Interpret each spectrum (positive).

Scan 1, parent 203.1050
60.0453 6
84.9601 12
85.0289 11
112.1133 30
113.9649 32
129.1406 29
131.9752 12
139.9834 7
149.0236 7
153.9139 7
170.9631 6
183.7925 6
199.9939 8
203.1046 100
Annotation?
Best ion formula, uncertain: C11H16NaO2+. This ion alone may not settle the call. Some main peaks are unassigned, so the spectrum may be mixed. It comes off at 235 s.

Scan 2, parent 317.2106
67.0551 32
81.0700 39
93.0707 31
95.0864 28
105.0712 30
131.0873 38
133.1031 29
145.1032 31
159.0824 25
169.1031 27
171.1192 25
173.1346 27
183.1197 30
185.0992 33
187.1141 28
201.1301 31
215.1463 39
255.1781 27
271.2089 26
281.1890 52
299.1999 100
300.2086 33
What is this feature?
Neutral losses: H2O to 299.1999, 2 H2O to 281.1890. Small ions: 95.0864 C7H11+, 93.0707 C7H9+, 81.0700 C6H9+, 67.0551 C5H7+. No formula scored well. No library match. It comes off at 236 s.

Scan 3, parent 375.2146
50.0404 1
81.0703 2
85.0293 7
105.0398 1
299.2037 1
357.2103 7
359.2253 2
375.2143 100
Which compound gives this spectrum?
Ion formula C20H32NaO5+; adduct and structure open. It comes off at 237 s.

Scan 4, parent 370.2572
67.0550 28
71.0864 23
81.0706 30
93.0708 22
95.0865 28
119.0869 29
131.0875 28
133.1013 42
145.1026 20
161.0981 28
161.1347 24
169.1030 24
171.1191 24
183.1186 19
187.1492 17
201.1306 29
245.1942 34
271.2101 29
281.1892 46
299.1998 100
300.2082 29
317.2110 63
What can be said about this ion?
Likely Prostaglandin E2, CCCCCC(O)C=CC1C(O)CC(=O)C1CC=CCCCC(=O)O or a close isomer (C20H32O5, [M+NH4]+). It comes off at 237 s.
Structure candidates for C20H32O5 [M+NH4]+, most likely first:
- 48% Prostaglandin E2, CCCCCC(O)C=CC1C(O)CC(=O)C1CC=CCCCC(=O)O
- 9% CCCCCC=CCC1C(=O)CC(O)C1C=CC(O)CCCC(=O)O
- 43% none of these
Fragment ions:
- 67.0550: C5H7+
- 71.0864: C5H11+
- 81.0706: C6H9+
- 93.0708: C7H9+
- 95.0865: C7H11+
- 133.1013: C10H13+
- 187.1492: C14H19+
- 281.1892: C20H25O+
- 299.1998: C20H27O2+
- 300.2082: C20H28O2+•
- 317.2110: C20H29O3+

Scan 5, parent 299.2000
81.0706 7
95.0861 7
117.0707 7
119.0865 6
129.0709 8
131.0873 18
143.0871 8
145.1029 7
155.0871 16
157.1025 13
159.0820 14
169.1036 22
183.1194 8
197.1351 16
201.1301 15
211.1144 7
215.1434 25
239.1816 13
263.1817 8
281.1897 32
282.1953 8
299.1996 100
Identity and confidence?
Ion formula C20H27O2+; adduct and structure open. A better scan would help confirm this. It comes off at 238 s.

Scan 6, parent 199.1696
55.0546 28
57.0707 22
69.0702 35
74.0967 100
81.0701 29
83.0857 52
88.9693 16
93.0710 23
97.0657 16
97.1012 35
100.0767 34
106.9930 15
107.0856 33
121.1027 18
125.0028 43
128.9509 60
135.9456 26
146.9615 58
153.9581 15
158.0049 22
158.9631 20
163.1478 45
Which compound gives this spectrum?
Ion C12H23O2+, likely [M+H]+ of C12H22O2; structure open. Some main peaks are unassigned, so the spectrum may be mixed. It comes off at 242 s.

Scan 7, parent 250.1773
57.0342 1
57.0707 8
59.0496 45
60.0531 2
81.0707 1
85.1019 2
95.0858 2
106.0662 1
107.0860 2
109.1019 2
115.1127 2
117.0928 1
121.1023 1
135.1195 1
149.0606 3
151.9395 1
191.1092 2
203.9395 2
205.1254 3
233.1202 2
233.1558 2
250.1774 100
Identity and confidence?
[M+Na]+ of C13H25NO2; a weak lead is 13-aminotridec-8-enoic acid, NCCCCC=CCCCCCCC(=O)O or something close to it. Likely class: Fatty Acyls. This ion alone may not settle the call. It comes off at 245 s.
Fragment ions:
- 57.0707: C4H9+
- 59.0496: C3H7O+
- 107.0860: C8H11+
- 109.1019: C8H13+
- 250.1774: C13H25NNaO2+ precursor

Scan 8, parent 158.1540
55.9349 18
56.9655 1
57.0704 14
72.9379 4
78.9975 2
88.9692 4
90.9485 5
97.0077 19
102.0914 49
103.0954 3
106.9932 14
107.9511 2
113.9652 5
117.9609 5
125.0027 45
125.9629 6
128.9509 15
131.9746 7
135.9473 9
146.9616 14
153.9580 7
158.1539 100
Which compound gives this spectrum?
Ion C9H20NO+, likely [M+H]+ of C9H19NO; structure open. It comes off at 245 s.

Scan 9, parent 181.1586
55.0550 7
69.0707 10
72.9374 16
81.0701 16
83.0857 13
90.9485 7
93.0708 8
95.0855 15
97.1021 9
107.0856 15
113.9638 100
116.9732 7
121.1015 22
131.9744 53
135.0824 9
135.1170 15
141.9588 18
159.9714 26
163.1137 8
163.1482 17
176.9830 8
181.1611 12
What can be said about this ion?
Ion formula C12H21O+; adduct and structure open. Some main peaks are unassigned, so the spectrum may be mixed. It comes off at 248 s.

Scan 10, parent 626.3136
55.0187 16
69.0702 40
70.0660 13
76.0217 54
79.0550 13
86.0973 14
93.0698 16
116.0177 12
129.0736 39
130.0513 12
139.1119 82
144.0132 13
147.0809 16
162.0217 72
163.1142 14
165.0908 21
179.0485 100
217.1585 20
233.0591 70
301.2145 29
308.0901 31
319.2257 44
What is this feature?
Best ion formula, uncertain: C30H48N3O9S+. A better scan would help confirm this. It comes off at 250 s.
Structure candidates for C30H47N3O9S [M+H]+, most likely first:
- 10% CCCCCC(=O)CC(C=CCC=CCC=CCCCC(=O)O)SCC(NC(=O)CCC(N)C(=O)O)C(=O)NCC(=O)O (in silico)
- 8% CCCCCC=CCC=CC=CC=CC(NC(CCC(=O)NC(CS)C(=O)NCC(=O)O)C(=O)O)C(O)CCCC(=O)O
- 7% CCCCCC(O)C(C=CC=CC=CCC=CCCCC(=O)O)N(CC(=O)O)C(=O)C(CS)NC(=O)CCC(N)C(=O)O
- 3% 14,15-LTC4 (LMFA03020031), CCCCCC(O)C(C=CC=CC=CCC=CCCCC(=O)O)SCC(NC(=O)CCC(N)C(=O)O)C(=O)NCC(=O)O
- 72% none of these
Fragment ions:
- 55.0187: C3H3O+
- 69.0702: C5H9+
- 70.0660: C4H8N+
- 76.0217: C2H6NS+
- 79.0550: C6H7+
- 86.0973: C5H12N+
- 93.0698: C7H9+
- 129.0736: C7H13S+
- 139.1119: C9H15O+
- 144.0132: CH6NO7+
- 147.0809: C10H11O+
- 162.0217: C5H8NO3S+
- 165.0908: C10H13O2+
- 217.1585: C15H21O+

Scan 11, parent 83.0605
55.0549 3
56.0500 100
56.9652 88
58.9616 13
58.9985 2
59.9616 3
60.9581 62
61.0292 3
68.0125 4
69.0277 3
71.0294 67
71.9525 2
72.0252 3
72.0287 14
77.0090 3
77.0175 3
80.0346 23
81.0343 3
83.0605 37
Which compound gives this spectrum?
Best ion formula, uncertain: C4H7N2+. This spectrum alone may not be enough to confirm it. Some main peaks are unassigned, so the spectrum may be mixed. It comes off at 251 s.

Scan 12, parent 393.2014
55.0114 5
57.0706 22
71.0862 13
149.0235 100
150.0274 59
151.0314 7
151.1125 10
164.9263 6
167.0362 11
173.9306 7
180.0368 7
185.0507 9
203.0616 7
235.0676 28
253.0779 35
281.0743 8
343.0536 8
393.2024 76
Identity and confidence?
Small ions: 151.1125 C10H15O+, 71.0862 C5H11+, 57.0706 C4H9+. No formula scored well. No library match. It comes off at 254 s.

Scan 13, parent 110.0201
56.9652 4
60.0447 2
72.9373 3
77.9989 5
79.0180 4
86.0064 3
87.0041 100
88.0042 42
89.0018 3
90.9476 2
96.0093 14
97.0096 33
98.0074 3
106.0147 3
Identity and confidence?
Reads as magnesium adduct ion (MgC2H4N3O+). It comes off at 257 s.

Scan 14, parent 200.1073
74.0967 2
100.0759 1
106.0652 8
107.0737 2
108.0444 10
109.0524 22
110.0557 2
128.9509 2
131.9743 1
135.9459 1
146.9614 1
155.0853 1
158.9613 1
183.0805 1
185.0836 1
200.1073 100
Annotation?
Ion C13H14NO+, likely [M+H]+ of C13H13NO; structure open. Likely class: Benzene and substituted derivatives. It comes off at 260 s.
Structure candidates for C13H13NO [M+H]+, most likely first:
- 16% p-(p-Toluidino)phenol, Cc1ccc(Nc2ccc(O)cc2)cc1
- 3% 4-(2-methylanilino)phenol, Cc1ccccc1Nc1ccc(O)cc1
- 81% none of these
Fragment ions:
- 106.0652: C7H8N+
- 108.0444: C6H6NO+
- 109.0524: C6H7NO+•
- 200.1073: C13H14NO+ precursor

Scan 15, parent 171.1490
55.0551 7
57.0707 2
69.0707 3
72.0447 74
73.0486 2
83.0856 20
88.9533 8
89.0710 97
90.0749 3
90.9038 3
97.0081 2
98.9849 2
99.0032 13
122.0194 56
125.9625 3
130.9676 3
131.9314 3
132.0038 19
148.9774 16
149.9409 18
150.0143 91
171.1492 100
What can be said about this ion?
Ion formula C9H19N2O+; adduct and structure open. A better scan would help confirm this. It comes off at 261 s.

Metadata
Organism: Mus musculus
MS platform: Q-Exactive
Preparation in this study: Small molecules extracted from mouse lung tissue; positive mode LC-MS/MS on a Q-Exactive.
This injection: method: positive mode LC-MS/MS, Q-Exactive; material: lung tissue; genotype: LDLR knockout; medium: high-fat diet
Study: Mouse Lung Tissue Extract
Keywords: Mouse, Lung
Repository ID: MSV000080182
